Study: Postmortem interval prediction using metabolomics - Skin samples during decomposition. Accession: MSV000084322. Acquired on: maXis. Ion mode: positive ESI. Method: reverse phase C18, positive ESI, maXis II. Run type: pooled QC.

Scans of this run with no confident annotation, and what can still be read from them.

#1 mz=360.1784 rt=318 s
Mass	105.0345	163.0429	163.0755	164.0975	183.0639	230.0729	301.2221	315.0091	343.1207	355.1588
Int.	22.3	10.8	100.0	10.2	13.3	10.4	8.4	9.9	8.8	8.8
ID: Ion formula probably C20H26NO5+.
Peaks: 105.0345 C7H5O+; 163.0755 C10H11O2+; 183.0639 C9H11O4+
Chance of each structure for C20H22O5 [M+NH4]+: 10% Di(propylene glycol) dibenzoate, CC(COCC(C)OC(=O)c1ccccc1)OC(=O)c1ccccc1; 90% not listed

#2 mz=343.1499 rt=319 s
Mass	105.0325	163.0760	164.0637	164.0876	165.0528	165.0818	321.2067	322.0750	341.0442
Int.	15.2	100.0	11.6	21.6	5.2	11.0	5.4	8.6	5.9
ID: Tentatively Di(propylene glycol) dibenzoate, CC(COCC(C)OC(=O)c1ccccc1)OC(=O)c1ccccc1 or a related isomer (C20H22O5, [M+H]+). A better scan would help confirm this.
Peaks: 105.0325 C7H5O+; 163.0760 C10H11O2+
Chance of each structure for C20H22O5 [M+H]+: 42% Di(propylene glycol) dibenzoate, CC(COCC(C)OC(=O)c1ccccc1)OC(=O)c1ccccc1; 6% 2-(2-benzoyloxypropoxy)propyl benzoate, CC(COC(=O)c1ccccc1)OCC(C)OC(=O)c1ccccc1; 5% 3-(3-benzoyloxypropoxy)propyl benzoate, O=C(OCCCOCCCOC(=O)c1ccccc1)c1ccccc1; 47% not listed

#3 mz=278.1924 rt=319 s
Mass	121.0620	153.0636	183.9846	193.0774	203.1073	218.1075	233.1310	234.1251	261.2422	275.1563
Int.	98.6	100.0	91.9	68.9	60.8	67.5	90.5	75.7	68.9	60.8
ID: Ion formula probably C20H24N+. A better scan would help confirm this.

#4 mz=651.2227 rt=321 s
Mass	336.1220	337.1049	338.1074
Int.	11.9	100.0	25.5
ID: Ion formula probably C36H36NaO10+. A better scan would help confirm this.

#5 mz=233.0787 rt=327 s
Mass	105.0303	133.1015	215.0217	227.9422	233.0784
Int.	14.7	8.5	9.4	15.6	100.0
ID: Ion formula probably C11H14NaO4+. Another ion of the same compound would help confirm this.

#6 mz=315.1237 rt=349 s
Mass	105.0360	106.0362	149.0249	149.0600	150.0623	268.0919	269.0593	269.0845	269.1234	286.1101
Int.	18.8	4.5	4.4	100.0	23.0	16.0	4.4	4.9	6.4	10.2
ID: Likely Diethylene glycol dibenzoate, O=C(OCCOCCOC(=O)c1ccccc1)c1ccccc1 (C18H18O5, [M+H]+).
Peaks: 149.0249 C8H5O3+; 149.0600 C9H9O2+ (piece *CCOC(=O)c1ccccc1)
Chance of each structure for C18H18O5 [M+H]+: 86% Diethylene glycol dibenzoate, O=C(OCCOCCOC(=O)c1ccccc1)c1ccccc1; 14% not listed

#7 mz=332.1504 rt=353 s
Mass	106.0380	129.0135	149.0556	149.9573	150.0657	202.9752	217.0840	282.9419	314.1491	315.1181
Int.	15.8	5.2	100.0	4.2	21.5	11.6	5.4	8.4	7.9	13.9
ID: Ion formula C18H22NO5+; adduct and structure open. A better scan would help confirm this. Much of the strong signal is not assigned to this ion.

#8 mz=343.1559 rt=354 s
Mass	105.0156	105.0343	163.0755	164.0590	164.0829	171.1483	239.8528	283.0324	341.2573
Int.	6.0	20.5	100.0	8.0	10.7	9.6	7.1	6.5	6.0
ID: Likely Di(propylene glycol) dibenzoate, CC(COCC(C)OC(=O)c1ccccc1)OC(=O)c1ccccc1 (C20H22O5, [M+H]+). A better scan would help confirm this.
Peaks: 105.0343 C7H5O+ benzoyl; 163.0755 C10H11O2+ (piece *CC(C)OC(=O)c1ccccc1)
Chance of each structure for C20H22O5 [M+H]+: 77% Di(propylene glycol) dibenzoate, CC(COCC(C)OC(=O)c1ccccc1)OC(=O)c1ccccc1; 4% 2-(2-benzoyloxypropoxy)propyl benzoate, CC(COC(=O)c1ccccc1)OCC(C)OC(=O)c1ccccc1; 19% not listed

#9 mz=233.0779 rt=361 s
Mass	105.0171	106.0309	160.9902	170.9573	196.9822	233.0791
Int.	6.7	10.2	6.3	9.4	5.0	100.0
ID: Ion formula probably C11H14NaO4+. Another ion of the same compound would help confirm this.

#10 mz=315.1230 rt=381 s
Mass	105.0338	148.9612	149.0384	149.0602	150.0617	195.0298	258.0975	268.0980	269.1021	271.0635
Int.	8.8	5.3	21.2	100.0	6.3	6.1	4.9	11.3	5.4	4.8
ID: Likely Diethylene glycol dibenzoate, O=C(OCCOCCOC(=O)c1ccccc1)c1ccccc1 (C18H18O5, [M+H]+). A better scan would help confirm this.
Peaks: 105.0338 C7H5O+ benzoyl; 149.0602 C9H9O2+ (piece *CCOC(=O)c1ccccc1); 195.0298 C9H7O5+
Chance of each structure for C18H18O5 [M+H]+: 87% Diethylene glycol dibenzoate, O=C(OCCOCCOC(=O)c1ccccc1)c1ccccc1; 13% not listed

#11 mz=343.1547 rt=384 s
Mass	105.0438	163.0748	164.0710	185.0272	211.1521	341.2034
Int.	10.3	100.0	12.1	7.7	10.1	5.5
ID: [M+H]+ of C20H22O5; best candidate, uncertain: Di(propylene glycol) dibenzoate, CC(COCC(C)OC(=O)c1ccccc1)OC(=O)c1ccccc1. A better scan would help confirm this.
Peaks: 163.0748 C10H11O2+
Chance of each structure for C20H22O5 [M+H]+: 56% Di(propylene glycol) dibenzoate, CC(COCC(C)OC(=O)c1ccccc1)OC(=O)c1ccccc1; 6% 2-(2-benzoyloxypropoxy)propyl benzoate, CC(COC(=O)c1ccccc1)OCC(C)OC(=O)c1ccccc1; 6% 3-(3-benzoyloxypropoxy)propyl benzoate, O=C(OCCCOCCCOC(=O)c1ccccc1)c1ccccc1; 32% not listed

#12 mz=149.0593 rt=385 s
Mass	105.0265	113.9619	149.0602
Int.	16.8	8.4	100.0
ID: Ion formula probably C9H9O2+. A better scan would help confirm this.

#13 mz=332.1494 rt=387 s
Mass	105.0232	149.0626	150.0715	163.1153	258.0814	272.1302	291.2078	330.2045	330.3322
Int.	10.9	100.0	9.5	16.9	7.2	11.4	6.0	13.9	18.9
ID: Ion formula probably C18H22NO5+. A better scan would help confirm this. Much of the strong signal is not assigned to this ion.

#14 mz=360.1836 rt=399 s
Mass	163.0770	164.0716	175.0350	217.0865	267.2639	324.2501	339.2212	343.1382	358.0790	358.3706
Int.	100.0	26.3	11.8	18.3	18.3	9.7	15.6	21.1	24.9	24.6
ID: Ion formula probably C20H26NO5+. Class: Benzene and substituted derivatives. A better scan would help confirm this.
Peaks: 163.0770 C10H11O2+; 164.0716 C9H10NO2+; 217.0865 C13H13O3+

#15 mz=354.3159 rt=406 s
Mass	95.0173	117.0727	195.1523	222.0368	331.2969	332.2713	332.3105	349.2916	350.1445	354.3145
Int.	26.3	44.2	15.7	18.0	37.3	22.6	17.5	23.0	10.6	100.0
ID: Ion formula probably C23H41NNa+. Another ion of the same compound would help confirm this. Much of the strong signal is not assigned to this ion.
